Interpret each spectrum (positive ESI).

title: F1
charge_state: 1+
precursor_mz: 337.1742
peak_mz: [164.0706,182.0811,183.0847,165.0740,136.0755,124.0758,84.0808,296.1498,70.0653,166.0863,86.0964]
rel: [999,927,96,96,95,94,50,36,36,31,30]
Best ion formula, uncertain: C17H25N2O5+. This scan alone may not settle the call. Confidence 0.67. Elutes at 164 s.
Assigned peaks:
  84.0808 C5H10N+
  124.0758 C7H10NO+
  136.0755 C8H10NO+
  164.0706 C9H10NO2+
  182.0811 C9H12NO3+

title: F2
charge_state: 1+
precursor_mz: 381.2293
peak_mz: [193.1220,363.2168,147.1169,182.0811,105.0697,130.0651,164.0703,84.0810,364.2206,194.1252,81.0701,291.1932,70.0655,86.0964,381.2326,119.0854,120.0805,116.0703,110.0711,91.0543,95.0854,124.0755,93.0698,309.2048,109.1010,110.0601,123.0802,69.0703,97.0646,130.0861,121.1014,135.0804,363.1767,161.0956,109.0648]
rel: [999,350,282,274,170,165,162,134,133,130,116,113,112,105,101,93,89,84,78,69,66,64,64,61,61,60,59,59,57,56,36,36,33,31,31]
Fragments with one fitting formula: 147.1169 C11H15+, 130.0651 C9H8N+, 120.0805 C8H10N+, 119.0854 C9H11+, 116.0703 C5H10NO2+, 110.0711 C5H8N3+, 110.0601 C6H8NO+, 109.1010 C8H13+, 105.0697 C8H9+, 95.0854 C7H11+, 93.0698 C7H9+, 91.0543 C7H7+, 86.0964 C5H12N+, 84.0810 C5H10N+, 81.0701 C6H9+, 70.0655 C4H8N+, 69.0703 C5H9+. Possible markers: 130.0651 (indole methylene). No confident formula. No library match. Elutes at 162 s.

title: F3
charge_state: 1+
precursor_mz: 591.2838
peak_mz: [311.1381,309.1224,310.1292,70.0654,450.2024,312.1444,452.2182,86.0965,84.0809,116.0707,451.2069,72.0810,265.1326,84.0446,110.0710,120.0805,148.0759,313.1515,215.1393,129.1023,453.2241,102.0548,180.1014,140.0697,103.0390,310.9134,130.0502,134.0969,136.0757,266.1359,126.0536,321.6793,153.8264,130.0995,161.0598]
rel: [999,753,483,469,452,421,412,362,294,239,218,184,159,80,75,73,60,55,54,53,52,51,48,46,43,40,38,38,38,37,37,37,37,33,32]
Fragments with one fitting formula: 129.1023 C6H13N2O+, 120.0805 C8H10N+, 116.0707 C5H10NO2+, 110.0710 C5H8N3+, 102.0548 C4H8NO2+, 86.0965 C5H12N+, 84.0809 C5H10N+, 84.0446 C4H6NO+, 72.0810 C4H10N+, 70.0654 C4H8N+. Possible markers: 86.0965 (leucine or isoleucine immonium), 84.0809 (lysine or pipecolate immonium), 70.0654 (proline immonium). No confident formula. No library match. Elutes at 160 s.

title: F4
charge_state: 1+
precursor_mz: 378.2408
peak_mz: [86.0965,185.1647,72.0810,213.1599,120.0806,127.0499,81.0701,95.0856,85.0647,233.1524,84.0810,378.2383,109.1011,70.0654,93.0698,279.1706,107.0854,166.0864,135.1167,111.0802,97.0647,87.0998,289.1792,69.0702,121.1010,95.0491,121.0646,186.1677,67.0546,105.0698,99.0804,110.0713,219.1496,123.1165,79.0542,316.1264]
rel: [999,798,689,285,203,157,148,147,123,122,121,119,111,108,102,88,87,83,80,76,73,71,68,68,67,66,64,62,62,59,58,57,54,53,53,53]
[M+H]+ of C20H31N3O4; a weak lead is Val-Ile-Phe, CCC(C)C(NC(=O)C(N)C(C)C)C(=O)NC(Cc1ccccc1)C(=O)O or something close to it. Likely class: Polypeptides. Confidence 0.52. Elutes at 162 s.
Assigned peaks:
  67.0546 C5H7+
  69.0702 C5H9+
  70.0654 C4H8N+
  72.0810 C4H10N+
  79.0542 C6H7+
  81.0701 C6H9+
  84.0810 C5H10N+
  85.0647 C5H9O+
  86.0965 C5H12N+
  93.0698 C7H9+
  95.0491 C6H7O+
  95.0856 C7H11+
  97.0647 C6H9O+
  99.0804 C6H11O+
  105.0698 C8H9+
  107.0854 C8H11+
  109.1011 C8H13+
  110.0713 C5H8N3+
  111.0802 C7H11O+
  120.0806 C8H10N+
  121.0646 C8H9O+
  123.1165 C9H15+
  127.0499 C5H7N2O2+
  135.1167 C10H15+
  166.0864 C9H12NO2+
  185.1647 C10H21N2O+
  213.1599 C11H21N2O2+
  219.1496 C13H19N2O+
  279.1706 C15H23N2O3+ loss of C5H9NO
  289.1792 C18H25O3+ loss of C2H7N3O
  378.2383 precursor

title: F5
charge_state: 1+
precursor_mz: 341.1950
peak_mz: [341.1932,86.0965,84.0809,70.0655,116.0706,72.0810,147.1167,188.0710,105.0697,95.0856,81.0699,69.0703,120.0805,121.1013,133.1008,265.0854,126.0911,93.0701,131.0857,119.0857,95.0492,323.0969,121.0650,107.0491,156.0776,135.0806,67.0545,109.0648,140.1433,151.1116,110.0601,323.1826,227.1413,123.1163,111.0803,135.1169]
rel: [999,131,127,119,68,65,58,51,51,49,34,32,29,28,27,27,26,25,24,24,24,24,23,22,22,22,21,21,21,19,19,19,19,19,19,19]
Fragments with one fitting formula: 147.1167 C11H15+, 140.1433 C9H18N+, 135.1169 C10H15+, 135.0806 C9H11O+, 133.1008 C10H13+, 131.0857 C10H11+, 123.1163 C9H15+, 121.0650 C8H9O+, 120.0805 C8H10N+, 119.0857 C9H11+, 116.0706 C5H10NO2+, 110.0601 C6H8NO+, 109.0648 C7H9O+, 107.0491 C7H7O+, 105.0697 C8H9+, 95.0856 C7H11+, 95.0492 C6H7O+, 93.0701 C7H9+, 86.0965 C5H12N+, 84.0809 C5H10N+, 81.0699 C6H9+, 72.0810 C4H10N+, 70.0655 C4H8N+, 69.0703 C5H9+, 67.0545 C5H7+. Possible markers: 120.0805 (phenylalanine immonium), 86.0965 (leucine or isoleucine immonium), 84.0809 (lysine or pipecolate immonium). No confident formula. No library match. Elutes at 161 s.

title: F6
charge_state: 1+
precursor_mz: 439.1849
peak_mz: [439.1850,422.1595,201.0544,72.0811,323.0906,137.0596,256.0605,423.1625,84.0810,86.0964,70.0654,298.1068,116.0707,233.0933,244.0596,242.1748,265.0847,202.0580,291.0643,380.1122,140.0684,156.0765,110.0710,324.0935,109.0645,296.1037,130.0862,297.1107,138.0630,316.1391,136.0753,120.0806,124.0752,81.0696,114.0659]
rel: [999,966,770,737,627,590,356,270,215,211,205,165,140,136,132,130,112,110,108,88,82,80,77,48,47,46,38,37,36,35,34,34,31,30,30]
Likely formula C24H26N2O6 ([M+H]+, ion C24H27N2O6+). This scan alone may not settle the call. Confidence 0.78. Elutes at 161 s.
Assigned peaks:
  70.0654 C4H8N+
  72.0811 C4H10N+
  84.0810 C5H10N+
  86.0964 C5H12N+
  109.0645 C7H9O+
  116.0707 C5H10NO2+
  137.0596 C8H9O2+
  201.0544 C12H9O3+
  244.0596 C13H10NO4+
  256.0605 C14H10NO4+
  265.0847 C17H13O3+
  291.0643 C18H11O4+
  298.1068 C17H16NO4+
  323.0906 C19H15O5+
  380.1122 C21H18NO6+ loss of C3H9N
  422.1595 C24H24NO6+ loss of NH3
  439.1850 precursor

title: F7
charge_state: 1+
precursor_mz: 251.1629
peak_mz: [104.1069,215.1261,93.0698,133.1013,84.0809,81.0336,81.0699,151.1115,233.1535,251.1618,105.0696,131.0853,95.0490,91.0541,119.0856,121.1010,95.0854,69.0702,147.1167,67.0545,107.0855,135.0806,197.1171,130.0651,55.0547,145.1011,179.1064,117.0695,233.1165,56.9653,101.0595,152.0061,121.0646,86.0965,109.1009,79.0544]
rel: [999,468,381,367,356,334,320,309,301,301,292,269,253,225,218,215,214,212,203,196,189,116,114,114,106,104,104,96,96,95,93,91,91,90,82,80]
Neutral losses: H2O to 233.1535. Fragments with one fitting formula: 147.1167 C11H15+, 145.1011 C11H13+, 135.0806 C9H11O+, 133.1013 C10H13+, 131.0853 C10H11+, 119.0856 C9H11+, 117.0695 C9H9+, 109.1009 C8H13+, 107.0855 C8H11+, 105.0696 C8H9+, 104.1069 C5H14NO+, 95.0854 C7H11+, 93.0698 C7H9+, 91.0541 C7H7+, 86.0965 C5H12N+, 84.0809 C5H10N+, 81.0699 C6H9+, 81.0336 C5H5O+, 79.0544 C6H7+, 69.0702 C5H9+, 67.0545 C5H7+, 55.0547 C4H7+. Possible markers: 104.1069 (choline), 91.0541 (benzyl or tropylium), 84.0809 (lysine or pipecolate immonium). No confident formula. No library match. Elutes at 163 s.

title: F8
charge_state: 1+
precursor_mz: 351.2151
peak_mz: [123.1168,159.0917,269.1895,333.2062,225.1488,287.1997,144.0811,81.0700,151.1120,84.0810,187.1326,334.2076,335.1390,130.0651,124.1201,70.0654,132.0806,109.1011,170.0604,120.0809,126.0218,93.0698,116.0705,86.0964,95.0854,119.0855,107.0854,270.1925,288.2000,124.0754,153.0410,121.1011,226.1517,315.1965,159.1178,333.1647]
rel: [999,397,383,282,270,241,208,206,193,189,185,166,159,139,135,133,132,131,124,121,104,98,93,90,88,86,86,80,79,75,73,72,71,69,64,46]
Neutral losses: CH2O2 + H2O to 287.1997. Fragments with one fitting formula: 159.0917 C10H11N2+, 151.1120 C10H15O+, 144.0811 C10H10N+, 132.0806 C9H10N+, 130.0651 C9H8N+, 123.1168 C9H15+, 120.0809 C8H10N+, 119.0855 C9H11+, 116.0705 C5H10NO2+, 109.1011 C8H13+, 107.0854 C8H11+, 95.0854 C7H11+, 93.0698 C7H9+, 86.0964 C5H12N+, 84.0810 C5H10N+, 81.0700 C6H9+, 70.0654 C4H8N+. Possible markers: 159.0917 (tryptophan immonium), 84.0810 (lysine or pipecolate immonium). No confident formula. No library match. Elutes at 162 s.

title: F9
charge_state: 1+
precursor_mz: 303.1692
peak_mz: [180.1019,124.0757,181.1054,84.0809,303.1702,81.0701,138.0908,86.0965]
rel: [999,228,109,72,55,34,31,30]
Best ion formula, uncertain: C17H23N2O3+. Confidence 0.53. Elutes at 160 s.
Assigned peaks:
  84.0809 C5H10N+
  124.0757 C7H10NO+
  180.1019 C10H14NO2+
  303.1702 precursor

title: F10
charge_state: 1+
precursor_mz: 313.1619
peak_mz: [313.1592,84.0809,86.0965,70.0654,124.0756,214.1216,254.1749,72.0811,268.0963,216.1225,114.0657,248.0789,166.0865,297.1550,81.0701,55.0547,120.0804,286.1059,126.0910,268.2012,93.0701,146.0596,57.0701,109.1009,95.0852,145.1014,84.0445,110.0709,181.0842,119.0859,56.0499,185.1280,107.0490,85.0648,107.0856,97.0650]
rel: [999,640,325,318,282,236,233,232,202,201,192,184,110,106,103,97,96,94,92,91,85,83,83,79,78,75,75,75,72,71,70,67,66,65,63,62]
Fragments with one fitting formula: 145.1014 C11H13+, 124.0756 C7H10NO+, 120.0804 C8H10N+, 119.0859 C9H11+, 114.0657 C4H8N3O+, 110.0709 C5H8N3+, 109.1009 C8H13+, 107.0856 C8H11+, 97.0650 C6H9O+, 95.0852 C7H11+, 93.0701 C7H9+, 86.0965 C5H12N+, 85.0648 C5H9O+, 84.0809 C5H10N+, 84.0445 C4H6NO+, 81.0701 C6H9+, 72.0811 C4H10N+, 70.0654 C4H8N+, 57.0701 C4H9+, 56.0499 C3H6N+, 55.0547 C4H7+. Possible markers: 120.0804 (phenylalanine immonium), 86.0965 (leucine or isoleucine immonium), 84.0809 (lysine or pipecolate immonium). No confident formula. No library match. Elutes at 160 s.

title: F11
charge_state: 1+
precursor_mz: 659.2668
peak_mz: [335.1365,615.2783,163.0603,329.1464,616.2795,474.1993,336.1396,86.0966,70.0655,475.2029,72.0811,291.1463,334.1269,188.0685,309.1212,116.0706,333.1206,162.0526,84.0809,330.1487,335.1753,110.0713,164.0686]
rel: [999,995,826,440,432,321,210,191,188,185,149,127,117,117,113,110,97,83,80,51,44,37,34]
Best ion formula, uncertain: C33H40N4NaO9+. Likely class: Tetrapyrroles and derivatives. Confidence 0.74. Elutes at 161 s.
Assigned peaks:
  70.0655 C4H8N+
  72.0811 C4H10N+
  84.0809 C5H10N+
  86.0966 C5H12N+
  116.0706 C5H10NO2+
  162.0526 C7H9NNaO2+
  163.0603 C6H11O5+
  188.0685 C9H11NNaO2+
  309.1212 C16H18N2NaO3+
  474.1993 C25H29N3NaO5+
  615.2783 C32H40N4NaO7+ loss of CO2

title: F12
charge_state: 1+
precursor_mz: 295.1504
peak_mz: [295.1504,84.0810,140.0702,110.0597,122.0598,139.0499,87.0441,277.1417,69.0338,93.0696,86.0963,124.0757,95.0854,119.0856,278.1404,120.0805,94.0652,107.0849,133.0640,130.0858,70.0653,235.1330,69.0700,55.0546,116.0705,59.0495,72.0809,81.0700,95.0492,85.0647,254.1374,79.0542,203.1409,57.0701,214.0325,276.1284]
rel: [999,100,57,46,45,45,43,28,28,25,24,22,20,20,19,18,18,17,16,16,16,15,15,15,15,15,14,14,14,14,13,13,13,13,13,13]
Fragments with one fitting formula: 119.0856 C9H11+, 116.0705 C5H10NO2+, 107.0849 C8H11+, 95.0854 C7H11+, 95.0492 C6H7O+, 94.0652 C6H8N+, 93.0696 C7H9+, 87.0441 C4H7O2+, 86.0963 C5H12N+, 85.0647 C5H9O+, 84.0810 C5H10N+, 81.0700 C6H9+, 79.0542 C6H7+, 72.0809 C4H10N+, 70.0653 C4H8N+, 69.0700 C5H9+, 69.0338 C4H5O+, 59.0495 C3H7O+, 57.0701 C4H9+, 55.0546 C4H7+. Possible markers: 86.0963 (leucine or isoleucine immonium), 84.0810 (lysine or pipecolate immonium), 70.0653 (proline immonium). Candidate ion formulas, none certain: C11H23N2O7+ 0.49. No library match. Elutes at 160 s.

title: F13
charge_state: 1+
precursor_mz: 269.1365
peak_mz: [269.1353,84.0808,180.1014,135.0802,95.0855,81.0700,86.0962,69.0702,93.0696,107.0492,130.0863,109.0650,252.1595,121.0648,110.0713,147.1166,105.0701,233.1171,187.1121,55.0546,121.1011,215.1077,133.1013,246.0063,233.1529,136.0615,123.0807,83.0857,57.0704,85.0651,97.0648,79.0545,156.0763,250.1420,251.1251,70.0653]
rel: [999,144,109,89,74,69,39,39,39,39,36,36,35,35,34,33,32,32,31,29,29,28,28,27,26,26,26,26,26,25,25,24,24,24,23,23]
Neutral losses: H2O to 251.1251. Fragments with one fitting formula: 156.0763 C6H10N3O2+, 147.1166 C11H15+, 133.1013 C10H13+, 130.0863 C6H12NO2+, 121.0648 C8H9O+, 110.0713 C5H8N3+, 109.0650 C7H9O+, 107.0492 C7H7O+, 105.0701 C8H9+, 97.0648 C6H9O+, 95.0855 C7H11+, 93.0696 C7H9+, 86.0962 C5H12N+, 85.0651 C5H9O+, 84.0808 C5H10N+, 83.0857 C6H11+, 81.0700 C6H9+, 79.0545 C6H7+, 70.0653 C4H8N+, 69.0702 C5H9+, 57.0704 C4H9+, 55.0546 C4H7+. Possible markers: 110.0713 (histidine immonium), 86.0962 (leucine or isoleucine immonium), 84.0808 (lysine or pipecolate immonium). No confident formula. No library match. Elutes at 163 s.

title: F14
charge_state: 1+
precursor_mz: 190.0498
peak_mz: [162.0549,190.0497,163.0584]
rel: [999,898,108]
Likely Kynurenic acid, O=C(O)c1cc(=O)c2ccccc2[nH]1 (C10H7NO3, [M+H]+). Likely class: Quinolines and derivatives. Confidence 0.79. Elutes at 162 s.
Chance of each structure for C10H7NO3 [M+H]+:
  0.79 Kynurenic acid, O=C(O)c1cc(=O)c2ccccc2[nH]1
  0.05 8-hydroxy-2-quinolinecarboxylic acid, O=C(O)c1ccc2cccc(O)c2n1
  0.16 something else
Assigned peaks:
  162.0549 C9H8NO2+ loss of CO
  190.0497 precursor

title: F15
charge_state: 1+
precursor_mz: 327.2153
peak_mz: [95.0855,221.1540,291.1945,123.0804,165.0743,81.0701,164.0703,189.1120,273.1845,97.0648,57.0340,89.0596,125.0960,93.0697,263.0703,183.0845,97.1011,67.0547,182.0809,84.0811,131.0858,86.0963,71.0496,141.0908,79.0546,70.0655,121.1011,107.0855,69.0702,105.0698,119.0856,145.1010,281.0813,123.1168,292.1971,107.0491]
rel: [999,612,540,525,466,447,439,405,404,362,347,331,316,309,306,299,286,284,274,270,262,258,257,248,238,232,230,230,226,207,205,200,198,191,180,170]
Neutral losses: 2 H2O to 291.1945, 3 H2O to 273.1845. Fragments with one fitting formula: 145.1010 C11H13+, 131.0858 C10H11+, 123.1168 C9H15+, 123.0804 C8H11O+, 119.0856 C9H11+, 107.0855 C8H11+, 107.0491 C7H7O+, 105.0698 C8H9+, 97.1011 C7H13+, 97.0648 C6H9O+, 95.0855 C7H11+, 93.0697 C7H9+, 89.0596 C4H9O2+, 86.0963 C5H12N+, 84.0811 C5H10N+, 81.0701 C6H9+, 79.0546 C6H7+, 71.0496 C4H7O+, 70.0655 C4H8N+, 69.0702 C5H9+, 67.0547 C5H7+, 57.0340 C3H5O+. Possible markers: 89.0596 (polyethylene glycol unit), 86.0963 (leucine or isoleucine immonium), 84.0811 (lysine or pipecolate immonium). No confident formula. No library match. Elutes at 159 s.

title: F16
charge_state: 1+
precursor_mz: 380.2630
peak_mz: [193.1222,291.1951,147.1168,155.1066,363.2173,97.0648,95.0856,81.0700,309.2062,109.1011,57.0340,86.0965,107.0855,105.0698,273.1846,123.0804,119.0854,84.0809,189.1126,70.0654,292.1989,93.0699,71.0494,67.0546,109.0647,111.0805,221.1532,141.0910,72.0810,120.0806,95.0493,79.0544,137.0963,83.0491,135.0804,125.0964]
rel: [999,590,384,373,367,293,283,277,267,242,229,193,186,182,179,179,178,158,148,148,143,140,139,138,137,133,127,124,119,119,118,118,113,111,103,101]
Best ion formula, uncertain: C18H38NO7+. This scan alone may not settle the call. Confidence 0.70. Elutes at 159 s.
Assigned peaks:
  57.0340 C3H5O+
  67.0546 C5H7+
  71.0494 C4H7O+
  79.0544 C6H7+
  81.0700 C6H9+
  83.0491 C5H7O+
  93.0699 C7H9+
  95.0493 C6H7O+
  95.0856 C7H11+
  97.0648 C6H9O+
  105.0698 C8H9+
  107.0855 C8H11+
  109.0647 C7H9O+
  109.1011 C8H13+
  111.0805 C7H11O+
  119.0854 C9H11+
  123.0804 C8H11O+
  125.0964 C8H13O+
  135.0804 C9H11O+
  137.0963 C9H13O+
  141.0910 C8H13O2+
  147.1168 C11H15+
  155.1066 C9H15O2+
  189.1126 C9H17O4+
  193.1222 C12H17O2+
  291.1951 C18H27O3+ loss of H11NO4
  309.2062 C18H29O4+ loss of H9NO3

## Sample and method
Organism: Mus musculus
Instrument: Q Exactive
Study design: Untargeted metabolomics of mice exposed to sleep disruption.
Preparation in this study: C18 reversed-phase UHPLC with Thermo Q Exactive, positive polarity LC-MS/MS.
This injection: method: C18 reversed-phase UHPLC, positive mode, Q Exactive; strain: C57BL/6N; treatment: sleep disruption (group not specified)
Project: ONR MouseStudy
Accession: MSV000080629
